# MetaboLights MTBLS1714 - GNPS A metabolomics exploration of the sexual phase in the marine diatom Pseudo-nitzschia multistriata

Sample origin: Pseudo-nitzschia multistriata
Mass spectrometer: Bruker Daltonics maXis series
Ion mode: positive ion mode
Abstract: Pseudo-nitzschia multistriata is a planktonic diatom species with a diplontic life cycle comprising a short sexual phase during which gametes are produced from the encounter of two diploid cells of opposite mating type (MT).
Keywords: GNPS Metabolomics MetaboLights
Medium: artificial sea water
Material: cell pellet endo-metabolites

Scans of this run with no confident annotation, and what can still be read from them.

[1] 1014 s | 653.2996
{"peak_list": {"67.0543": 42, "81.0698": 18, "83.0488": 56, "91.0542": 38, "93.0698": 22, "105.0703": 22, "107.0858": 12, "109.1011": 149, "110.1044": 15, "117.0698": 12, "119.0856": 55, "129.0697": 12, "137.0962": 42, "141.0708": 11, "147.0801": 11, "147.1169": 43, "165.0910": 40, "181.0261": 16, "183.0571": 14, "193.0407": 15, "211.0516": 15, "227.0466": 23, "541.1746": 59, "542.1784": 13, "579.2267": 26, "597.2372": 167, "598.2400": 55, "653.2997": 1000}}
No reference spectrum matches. Tentative formulas, best first: C40H42N2NaO5+ 0.48. Neutral losses: C4H8 to 597.2372. Low-mass fragments fit 147.1169 C11H15+, 141.0708 C11H9+, 129.0697 C10H9+, 119.0856 C9H11+, 117.0698 C9H9+, 109.1011 C8H13+, 107.0858 C8H11+, 105.0703 C8H9+, 93.0698 C7H9+, 91.0542 C7H7+, 81.0698 C6H9+, 67.0543 C5H7+. Often a marker: 91.0542 (benzyl or tropylium); isomers are possible.

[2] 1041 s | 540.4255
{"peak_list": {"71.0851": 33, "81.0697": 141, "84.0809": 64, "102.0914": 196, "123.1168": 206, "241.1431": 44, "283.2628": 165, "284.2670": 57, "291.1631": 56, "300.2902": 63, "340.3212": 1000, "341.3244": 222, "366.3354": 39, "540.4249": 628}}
Ion C31H58NO6+, likely [M+H]+ of C31H57NO6; structure open. Likely class: Fatty Acyls. (p = 0.80).
Candidates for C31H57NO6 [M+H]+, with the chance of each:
  CCCCCCCCCCCCCCCC(=O)OCCN1C(C)(C)CC(OC(=O)CCC(=O)O)CC1(C)C (in silico) (0.23)
  not listed (0.77)
Assigned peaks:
  540.4249 C31H58NO6+ precursor
  340.3212 C21H42NO2+
  300.2902 C18H38NO2+
  283.2628 C18H35O2+
  241.1431 C13H21O4+
  123.1168 C9H15+
  102.0914 C5H12NO+
  84.0809 C5H10N+
  81.0697 C6H9+

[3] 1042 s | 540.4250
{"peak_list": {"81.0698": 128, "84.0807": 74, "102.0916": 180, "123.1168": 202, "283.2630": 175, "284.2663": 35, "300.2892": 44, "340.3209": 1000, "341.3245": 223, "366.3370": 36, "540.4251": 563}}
Ion C31H58NO6+, likely [M+H]+ of C31H57NO6; structure open. Likely class: Fatty Acyls. (p = 0.80).
Candidates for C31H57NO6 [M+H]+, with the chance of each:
  CCCCCCCCCCCCCCCC(=O)OCCN1C(C)(C)CC(OC(=O)CCC(=O)O)CC1(C)C (in silico) (0.23)
  not listed (0.77)
Assigned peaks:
  540.4251 C31H58NO6+ precursor
  340.3209 C21H42NO2+
  300.2892 C18H38NO2+
  283.2630 C18H35O2+
  123.1168 C9H15+
  102.0916 C5H12NO+
  84.0807 C5H10N+
  81.0698 C6H9+

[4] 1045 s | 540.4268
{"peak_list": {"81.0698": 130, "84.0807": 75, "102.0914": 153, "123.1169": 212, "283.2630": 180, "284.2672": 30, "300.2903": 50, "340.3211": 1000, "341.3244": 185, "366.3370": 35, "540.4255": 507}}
Ion C31H58NO6+, likely [M+H]+ of C31H57NO6; structure open. Likely class: Fatty Acyls. (p = 0.80).
Candidates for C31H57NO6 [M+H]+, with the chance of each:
  CCCCCCCCCCCCCCCC(=O)OCCN1C(C)(C)CC(OC(=O)CCC(=O)O)CC1(C)C (in silico) (0.23)
  not listed (0.77)
Assigned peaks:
  540.4255 C31H58NO6+ precursor
  340.3211 C21H42NO2+
  300.2903 C18H38NO2+
  283.2630 C18H35O2+
  123.1169 C9H15+
  102.0914 C5H12NO+
  84.0807 C5H10N+
  81.0698 C6H9+

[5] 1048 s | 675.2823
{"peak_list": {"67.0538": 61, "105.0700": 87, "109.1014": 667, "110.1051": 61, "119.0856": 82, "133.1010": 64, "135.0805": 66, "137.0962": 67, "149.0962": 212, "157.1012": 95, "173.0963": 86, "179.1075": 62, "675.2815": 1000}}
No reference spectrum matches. Tentative formulas, best first: C26H47N2O18+ 0.14; C31H47O16+ 0.10. Low-mass fragments fit 157.1012 C12H13+, 133.1010 C10H13+, 119.0856 C9H11+, 109.1014 C8H13+, 105.0700 C8H9+, 67.0538 C5H7+.

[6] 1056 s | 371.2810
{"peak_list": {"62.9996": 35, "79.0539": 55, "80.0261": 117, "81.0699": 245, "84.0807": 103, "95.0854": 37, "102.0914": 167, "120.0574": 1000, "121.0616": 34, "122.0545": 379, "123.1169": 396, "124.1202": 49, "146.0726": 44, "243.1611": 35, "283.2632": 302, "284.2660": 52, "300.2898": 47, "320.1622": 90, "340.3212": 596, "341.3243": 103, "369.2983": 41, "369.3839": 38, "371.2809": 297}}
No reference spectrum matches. No formula scored well. Low-mass fragments fit 123.1169 C9H15+, 84.0807 C5H10N+, 81.0699 C6H9+, 79.0539 C6H7+.

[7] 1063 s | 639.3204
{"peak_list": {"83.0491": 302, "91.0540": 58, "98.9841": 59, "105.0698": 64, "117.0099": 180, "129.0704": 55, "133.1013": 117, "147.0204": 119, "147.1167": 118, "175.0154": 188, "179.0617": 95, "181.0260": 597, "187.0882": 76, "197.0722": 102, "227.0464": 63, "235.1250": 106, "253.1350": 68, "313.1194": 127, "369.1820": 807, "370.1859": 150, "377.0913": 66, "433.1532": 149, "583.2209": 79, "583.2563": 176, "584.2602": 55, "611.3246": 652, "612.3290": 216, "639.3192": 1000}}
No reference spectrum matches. No formula scored well. Neutral losses: CO to 611.3246, C4H8 to 583.2563. Low-mass fragments fit 147.1167 C11H15+, 133.1013 C10H13+, 129.0704 C10H9+, 105.0698 C8H9+, 91.0540 C7H7+.

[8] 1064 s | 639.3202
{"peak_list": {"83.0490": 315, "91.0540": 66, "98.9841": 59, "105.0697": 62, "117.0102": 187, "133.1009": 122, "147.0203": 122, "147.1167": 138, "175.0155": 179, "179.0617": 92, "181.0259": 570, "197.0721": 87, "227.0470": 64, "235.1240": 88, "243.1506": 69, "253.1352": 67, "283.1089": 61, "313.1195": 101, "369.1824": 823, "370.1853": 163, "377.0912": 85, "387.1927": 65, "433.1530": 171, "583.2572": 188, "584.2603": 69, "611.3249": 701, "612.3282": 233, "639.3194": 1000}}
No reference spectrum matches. No formula scored well. Neutral losses: CO to 611.3249, C4H8 to 583.2572. Low-mass fragments fit 147.1167 C11H15+, 133.1009 C10H13+, 105.0697 C8H9+, 91.0540 C7H7+.

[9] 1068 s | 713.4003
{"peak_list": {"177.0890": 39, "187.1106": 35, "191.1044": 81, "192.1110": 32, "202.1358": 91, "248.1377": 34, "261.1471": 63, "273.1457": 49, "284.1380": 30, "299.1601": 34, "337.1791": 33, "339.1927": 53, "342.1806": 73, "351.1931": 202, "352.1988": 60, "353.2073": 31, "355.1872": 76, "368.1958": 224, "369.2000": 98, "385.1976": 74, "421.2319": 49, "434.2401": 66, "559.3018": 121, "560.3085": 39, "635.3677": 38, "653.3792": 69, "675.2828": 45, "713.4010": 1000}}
Tentative composition C42H58NaO8+. (p = 0.88).
Assigned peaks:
  713.4010 C42H58NaO8+ precursor
  653.3792 C40H54NaO6+ loss of C2H4O2
  635.3677 C40H52NaO5+ loss of C2H6O3
  560.3085 C33H45NaO6+•
  559.3018 C33H44NaO6+
  434.2401 C26H35NaO4+•
  368.1958 C21H29NaO4+•
  355.1872 C20H28NaO4+
  353.2073 C21H30NaO3+
  351.1931 C21H28NaO3+
  339.1927 C20H28NaO3+
  299.1601 C17H24NaO3+
  284.1380 C16H21NaO3+•
  273.1457 C15H22NaO3+
  202.1358 C14H18O+•
  191.1044 C10H16NaO2+
  177.0890 C9H14NaO2+

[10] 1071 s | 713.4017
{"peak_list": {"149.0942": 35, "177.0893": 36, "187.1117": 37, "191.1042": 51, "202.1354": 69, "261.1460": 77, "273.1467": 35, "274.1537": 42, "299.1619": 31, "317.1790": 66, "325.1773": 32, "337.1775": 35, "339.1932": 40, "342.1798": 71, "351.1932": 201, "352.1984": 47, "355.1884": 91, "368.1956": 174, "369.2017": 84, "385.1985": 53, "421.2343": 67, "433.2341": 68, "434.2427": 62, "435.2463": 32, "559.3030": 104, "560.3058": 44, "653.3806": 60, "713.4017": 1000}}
Tentative composition C42H58NaO8+. (p = 0.88).
Assigned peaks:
  713.4017 C42H58NaO8+ precursor
  653.3806 C40H54NaO6+ loss of C2H4O2
  433.2341 C26H34NaO4+
  421.2343 C25H34NaO4+
  368.1956 C21H29NaO4+•
  342.1798 C19H27NaO4+•
  339.1932 C20H28NaO3+
  337.1775 C20H26NaO3+
  325.1773 C19H26NaO3+
  299.1619 C17H24NaO3+
  274.1537 C15H23NaO3+•
  273.1467 C15H22NaO3+
  261.1460 C14H22NaO3+
  202.1354 C14H18O+•
  191.1042 C10H16NaO2+
  187.1117 C13H15O+
  177.0893 C9H14NaO2+
  149.0942 C8H14NaO+

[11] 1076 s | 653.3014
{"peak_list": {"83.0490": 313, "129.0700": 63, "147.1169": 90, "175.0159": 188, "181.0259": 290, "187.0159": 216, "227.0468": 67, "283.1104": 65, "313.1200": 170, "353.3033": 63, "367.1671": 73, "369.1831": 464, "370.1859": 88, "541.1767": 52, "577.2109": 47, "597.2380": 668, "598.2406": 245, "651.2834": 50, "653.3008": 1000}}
Tentative composition C33H51O9P2+. (p = 0.54).
Assigned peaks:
  653.3008 C33H51O9P2+ precursor
  597.2380 C29H43O9P2+ loss of C4H8
  541.1767 C25H35O9P2+
  369.1831 C19H30O5P+
  353.3033 C22H41O3+
  313.1200 C15H22O5P+
  227.0468 C10H12O4P+
  187.0159 C7H8O4P+
  181.0259 C5H10O5P+
  175.0159 C6H8O4P+
  147.1169 C11H15+
  129.0700 C10H9+
  83.0490 C5H7O+

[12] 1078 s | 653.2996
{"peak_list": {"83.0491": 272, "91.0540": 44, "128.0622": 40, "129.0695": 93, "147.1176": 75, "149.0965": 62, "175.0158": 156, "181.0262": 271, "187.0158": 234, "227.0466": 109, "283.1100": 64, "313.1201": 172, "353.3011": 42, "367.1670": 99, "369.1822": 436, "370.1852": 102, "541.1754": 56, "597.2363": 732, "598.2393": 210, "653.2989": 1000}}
Tentative composition C33H51O9P2+. (p = 0.54).
Assigned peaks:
  653.2989 C33H51O9P2+ precursor
  597.2363 C29H43O9P2+ loss of C4H8
  541.1754 C25H35O9P2+
  369.1822 C19H30O5P+
  313.1201 C15H22O5P+
  227.0466 C10H12O4P+
  187.0158 C7H8O4P+
  181.0262 C5H10O5P+
  175.0158 C6H8O4P+
  149.0965 C10H13O+
  147.1176 C11H15+
  129.0695 C10H9+
  91.0540 C7H7+
  83.0491 C5H7O+

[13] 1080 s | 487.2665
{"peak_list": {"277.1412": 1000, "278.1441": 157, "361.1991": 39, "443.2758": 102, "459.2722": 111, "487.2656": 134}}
Tentative composition C26H40NaO7+. (p = 0.56).
Candidates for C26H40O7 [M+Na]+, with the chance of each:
  Lasiojasmonate C, CCC=CCC1C(=O)CCC1CC(=O)OCC1C(C)OC(OCC2C(C)OC(=O)C2C)C1C (0.46)
  not listed (0.54)
Assigned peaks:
  487.2656 C26H40NaO7+ precursor
  459.2722 C25H40NaO6+ loss of CO
  443.2758 C25H40NaO5+ loss of CO2
  277.1412 C14H22NaO4+

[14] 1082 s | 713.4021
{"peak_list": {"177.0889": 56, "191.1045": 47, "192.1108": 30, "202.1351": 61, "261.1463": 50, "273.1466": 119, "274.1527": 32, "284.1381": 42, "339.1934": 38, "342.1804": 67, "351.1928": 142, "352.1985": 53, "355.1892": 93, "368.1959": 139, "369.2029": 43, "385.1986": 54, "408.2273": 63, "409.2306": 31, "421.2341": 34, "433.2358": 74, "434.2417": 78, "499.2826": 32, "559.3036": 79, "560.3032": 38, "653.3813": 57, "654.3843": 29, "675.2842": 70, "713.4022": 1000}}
Tentative composition C42H58NaO8+. (p = 0.88).
Assigned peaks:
  713.4022 C42H58NaO8+ precursor
  653.3813 C40H54NaO6+ loss of C2H4O2
  434.2417 C26H35NaO4+•
  421.2341 C25H34NaO4+
  369.2029 C21H30NaO4+
  351.1928 C21H28NaO3+
  284.1381 C16H21NaO3+•
  273.1466 C15H22NaO3+
  261.1463 C14H22NaO3+
  202.1351 C14H18O+•
  191.1045 C10H16NaO2+
  177.0889 C9H14NaO2+

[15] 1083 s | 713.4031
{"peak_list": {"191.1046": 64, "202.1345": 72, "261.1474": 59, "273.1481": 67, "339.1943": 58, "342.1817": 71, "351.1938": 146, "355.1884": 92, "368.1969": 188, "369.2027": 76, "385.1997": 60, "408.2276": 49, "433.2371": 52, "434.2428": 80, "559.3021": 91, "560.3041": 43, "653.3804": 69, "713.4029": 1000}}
Tentative composition C42H58NaO8+. (p = 0.88).
Assigned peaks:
  713.4029 C42H58NaO8+ precursor
  653.3804 C40H54NaO6+ loss of C2H4O2
  202.1345 C14H18O+•
  191.1046 C10H16NaO2+

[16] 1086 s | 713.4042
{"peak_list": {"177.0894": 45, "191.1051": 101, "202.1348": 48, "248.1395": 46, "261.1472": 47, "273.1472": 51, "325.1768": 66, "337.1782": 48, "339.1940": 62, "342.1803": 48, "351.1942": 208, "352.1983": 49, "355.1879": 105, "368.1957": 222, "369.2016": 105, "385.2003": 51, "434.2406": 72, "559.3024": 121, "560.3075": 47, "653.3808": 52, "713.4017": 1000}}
Tentative composition C42H58NaO8+. (p = 0.88).
Assigned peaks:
  713.4017 C42H58NaO8+ precursor
  653.3808 C40H54NaO6+ loss of C2H4O2
  434.2406 C26H35NaO4+•
  368.1957 C21H29NaO4+•
  355.1879 C20H28NaO4+
  342.1803 C19H27NaO4+•
  325.1768 C19H26NaO3+
  202.1348 C14H18O+•
  191.1051 C10H16NaO2+
  177.0894 C9H14NaO2+

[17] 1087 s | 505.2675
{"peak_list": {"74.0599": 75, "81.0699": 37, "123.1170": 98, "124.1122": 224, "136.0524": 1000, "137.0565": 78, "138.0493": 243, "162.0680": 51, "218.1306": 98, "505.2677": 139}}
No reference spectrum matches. No formula scored well. Low-mass fragments fit 124.1122 C8H14N+, 123.1170 C9H15+, 74.0599 C3H8NO+.

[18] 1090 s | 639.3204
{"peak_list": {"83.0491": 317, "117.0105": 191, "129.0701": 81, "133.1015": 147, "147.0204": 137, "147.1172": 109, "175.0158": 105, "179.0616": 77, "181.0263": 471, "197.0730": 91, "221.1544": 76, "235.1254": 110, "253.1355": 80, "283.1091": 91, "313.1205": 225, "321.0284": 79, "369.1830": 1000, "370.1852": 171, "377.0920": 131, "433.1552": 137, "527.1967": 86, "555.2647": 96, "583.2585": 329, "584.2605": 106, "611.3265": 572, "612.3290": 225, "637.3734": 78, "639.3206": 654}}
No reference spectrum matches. No formula scored well. Neutral losses: CO to 611.3265, C4H8 to 583.2585. Low-mass fragments fit 147.1172 C11H15+, 133.1015 C10H13+, 129.0701 C10H9+.

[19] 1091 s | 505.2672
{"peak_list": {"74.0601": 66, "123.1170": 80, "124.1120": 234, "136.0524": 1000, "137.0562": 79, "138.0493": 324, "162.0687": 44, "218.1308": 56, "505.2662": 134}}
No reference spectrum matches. No formula scored well. Low-mass fragments fit 124.1120 C8H14N+, 123.1170 C9H15+, 74.0601 C3H8NO+.
